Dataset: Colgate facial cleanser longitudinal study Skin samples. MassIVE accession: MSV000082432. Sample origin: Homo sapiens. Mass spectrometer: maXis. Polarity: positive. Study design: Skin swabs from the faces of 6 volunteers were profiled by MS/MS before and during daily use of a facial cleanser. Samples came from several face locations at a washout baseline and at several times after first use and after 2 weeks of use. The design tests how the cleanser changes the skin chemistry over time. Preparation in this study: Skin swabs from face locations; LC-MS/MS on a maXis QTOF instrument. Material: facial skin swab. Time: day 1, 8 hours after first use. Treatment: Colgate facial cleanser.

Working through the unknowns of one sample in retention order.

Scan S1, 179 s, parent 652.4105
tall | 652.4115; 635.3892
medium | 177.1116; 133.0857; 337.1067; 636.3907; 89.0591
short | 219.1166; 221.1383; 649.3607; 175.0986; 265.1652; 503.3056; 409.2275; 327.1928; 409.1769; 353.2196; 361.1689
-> Tentatively HO-PEG14-OH, OCCOCCOCCOCCOCCOCCOCCOCCOCCOCCOCCOCCOCCOCCO (C28H58O15, [M+NH4]+).
Structure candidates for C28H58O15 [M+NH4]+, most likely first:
- HO-PEG14-OH, OCCOCCOCCOCCOCCOCCOCCOCCOCCOCCOCCOCCOCCOCCO: 0.50
- none of these: 0.50
Fragment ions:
- 635.3892 = C28H59O15+ loss of NH3
- 503.3056 = C22H47O12+
- 361.1689 = C13H29O11+
- 327.1928 = C21H27O3+
- 265.1652 = C12H25O6+
- 221.1383 = C10H21O5+
- 219.1166 = C17H15+
- 177.1116 = C8H17O4+
- 133.0857 = C6H13O3+
- 89.0591 = C4H9O2+

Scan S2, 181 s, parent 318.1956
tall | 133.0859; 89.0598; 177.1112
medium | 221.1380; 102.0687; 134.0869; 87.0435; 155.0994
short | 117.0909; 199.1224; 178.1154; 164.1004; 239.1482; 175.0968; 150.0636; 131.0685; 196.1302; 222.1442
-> By mass alone: 89.0598 C4H9O2+, 87.0435 C4H7O2+. Possible markers: 89.0598 (polyethylene glycol unit). Formula: undetermined. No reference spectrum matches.

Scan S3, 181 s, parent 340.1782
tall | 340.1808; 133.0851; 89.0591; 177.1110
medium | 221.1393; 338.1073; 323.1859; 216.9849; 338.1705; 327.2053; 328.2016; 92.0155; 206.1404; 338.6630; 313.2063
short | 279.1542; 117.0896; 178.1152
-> Best ion formula, uncertain: C14H30NO6S+.
Fragment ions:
- 340.1808 = C14H30NO6S+ (precursor)
- 221.1393 = C10H21O5+
- 177.1110 = C8H17O4+
- 133.0851 = C6H13O3+
- 117.0896 = C6H13O2+
- 92.0155 = C2H6NOS+
- 89.0591 = C4H9O2+

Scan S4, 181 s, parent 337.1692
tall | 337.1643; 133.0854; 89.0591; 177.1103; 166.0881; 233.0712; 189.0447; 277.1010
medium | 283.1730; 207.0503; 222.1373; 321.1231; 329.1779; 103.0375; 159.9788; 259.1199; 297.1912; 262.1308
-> By mass alone: 103.0375 C4H7O3+, 89.0591 C4H9O2+. Possible markers: 89.0591 (polyethylene glycol unit). Formula: undetermined. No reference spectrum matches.

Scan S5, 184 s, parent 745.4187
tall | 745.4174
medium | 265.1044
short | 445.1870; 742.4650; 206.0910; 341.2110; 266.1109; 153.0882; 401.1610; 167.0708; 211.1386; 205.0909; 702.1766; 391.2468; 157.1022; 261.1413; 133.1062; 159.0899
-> Best ion formula, uncertain: C32H66NaO17+. Another ion of the same compound would help confirm this.

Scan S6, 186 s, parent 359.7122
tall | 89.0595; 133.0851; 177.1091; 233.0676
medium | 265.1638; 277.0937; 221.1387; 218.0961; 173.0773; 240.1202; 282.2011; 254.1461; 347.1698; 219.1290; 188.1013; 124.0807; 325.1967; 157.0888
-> By mass alone: 89.0595 C4H9O2+. Possible markers: 89.0595 (polyethylene glycol unit). Formula: undetermined. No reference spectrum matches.

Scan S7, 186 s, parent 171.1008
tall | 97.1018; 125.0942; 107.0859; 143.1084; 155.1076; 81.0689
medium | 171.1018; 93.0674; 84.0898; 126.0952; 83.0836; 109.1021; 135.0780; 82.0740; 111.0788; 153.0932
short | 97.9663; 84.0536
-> The ion is C9H15O3+. This scan alone may not settle the call.

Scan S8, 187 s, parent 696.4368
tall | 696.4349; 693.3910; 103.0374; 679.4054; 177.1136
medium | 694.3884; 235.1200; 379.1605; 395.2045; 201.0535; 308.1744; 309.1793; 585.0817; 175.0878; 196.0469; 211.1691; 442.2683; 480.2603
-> Best ion formula, uncertain: C30H66NO16+. This scan alone may not settle the call.

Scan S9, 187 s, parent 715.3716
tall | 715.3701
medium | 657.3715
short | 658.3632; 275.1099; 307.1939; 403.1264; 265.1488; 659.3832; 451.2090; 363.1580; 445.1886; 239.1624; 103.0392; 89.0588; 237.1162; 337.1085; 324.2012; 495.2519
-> By mass alone: 103.0392 C4H7O3+, 89.0588 C4H9O2+. Formula: undetermined. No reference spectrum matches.

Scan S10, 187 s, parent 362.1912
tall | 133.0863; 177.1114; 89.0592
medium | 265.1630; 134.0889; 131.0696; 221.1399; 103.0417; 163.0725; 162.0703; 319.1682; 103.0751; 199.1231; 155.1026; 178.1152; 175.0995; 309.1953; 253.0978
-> By mass alone: 89.0592 C4H9O2+. Possible markers: 89.0592 (polyethylene glycol unit). Candidate ion formulas, none certain: C15H28N3O7+, score 0.13. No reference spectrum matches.

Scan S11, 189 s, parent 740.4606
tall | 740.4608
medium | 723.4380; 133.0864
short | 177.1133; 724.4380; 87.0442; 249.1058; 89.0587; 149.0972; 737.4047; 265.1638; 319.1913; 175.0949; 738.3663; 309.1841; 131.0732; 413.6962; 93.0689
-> [M+NH4]+ of C32H66O17, probably HO-PEG16-OH, OCCOCCOCCOCCOCCOCCOCCOCCOCCOCCOCCOCCOCCOCCOCCOCCO.
Structure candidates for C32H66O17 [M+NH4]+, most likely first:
- HO-PEG16-OH, OCCOCCOCCOCCOCCOCCOCCOCCOCCOCCOCCOCCOCCOCCOCCOCCO: 0.83
- none of these: 0.17
Fragment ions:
- 740.4608 = C32H70NO17+ (precursor)
- 723.4380 = C32H67O17+ loss of NH3
- 319.1913 = C19H27O4+
- 309.1841 = C21H25O2+
- 265.1638 = C12H25O6+ from *CCOCCOCCOCCOCCOCCO
- 177.1133 = C8H17O4+ from *CCOCCOCCOCCO
- 175.0949 = C8H15O4+
- 149.0972 = C10H13O+
- 133.0864 = C6H13O3+ from *CCOCCOCCO
- 93.0689 = C7H9+
- 89.0587 = C4H9O2+ from *CCOCCO
- 87.0442 = C4H7O2+

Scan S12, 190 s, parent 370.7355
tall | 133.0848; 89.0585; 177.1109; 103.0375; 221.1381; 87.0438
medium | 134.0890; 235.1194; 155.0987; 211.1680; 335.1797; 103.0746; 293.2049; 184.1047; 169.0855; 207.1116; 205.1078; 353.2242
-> By mass alone: 103.0375 C4H7O3+, 89.0585 C4H9O2+, 87.0438 C4H7O2+. Possible markers: 89.0585 (polyethylene glycol unit). Formula: undetermined. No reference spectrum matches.

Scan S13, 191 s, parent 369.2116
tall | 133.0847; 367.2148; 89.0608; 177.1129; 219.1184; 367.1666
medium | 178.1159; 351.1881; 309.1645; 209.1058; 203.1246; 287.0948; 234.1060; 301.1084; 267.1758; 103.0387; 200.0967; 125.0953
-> By mass alone: 103.0387 C4H7O3+, 89.0608 C4H9O2+. Possible markers: 89.0608 (polyethylene glycol unit). Formula: undetermined. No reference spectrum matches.

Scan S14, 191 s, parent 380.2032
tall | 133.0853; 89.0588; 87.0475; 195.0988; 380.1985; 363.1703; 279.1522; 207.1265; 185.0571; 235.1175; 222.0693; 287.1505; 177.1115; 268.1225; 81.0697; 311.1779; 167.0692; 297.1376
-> By mass alone: 89.0588 C4H9O2+, 81.0697 C6H9+. Possible markers: 89.0588 (polyethylene glycol unit). Formula: undetermined. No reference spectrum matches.

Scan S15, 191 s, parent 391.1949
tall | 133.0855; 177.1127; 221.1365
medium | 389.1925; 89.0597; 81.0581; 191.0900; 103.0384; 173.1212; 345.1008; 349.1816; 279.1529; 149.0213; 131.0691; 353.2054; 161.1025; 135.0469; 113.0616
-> By mass alone: 103.0384 C4H7O3+, 89.0597 C4H9O2+. Possible markers: 89.0597 (polyethylene glycol unit). Formula: undetermined. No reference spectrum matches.
